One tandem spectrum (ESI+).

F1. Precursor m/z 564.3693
179.106=0.40 C11H15O2+ | 245.137=0.71 C12H21O5+ | 279.157=0.58 C16H23O4+ | 359.240=0.89 C19H35O6+ | 369.224=0.65 | 387.239=0.56 C20H35O7+
529.333=0.69 C28H49O9+ (H2O + NH3 lost) | 547.282=0.30 | 547.345=1.00 C28H51O10+ (NH3 lost) | 561.339=0.45
Interpretation: Best ion formula, uncertain: C28H54NO10+. Another ion of the same compound would help confirm this. (p = 0.58). Eluted at 5.0 min.

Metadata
Acquired on: maXis
Method: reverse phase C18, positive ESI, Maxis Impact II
Run type: blank
Study: Lululemon clothes study
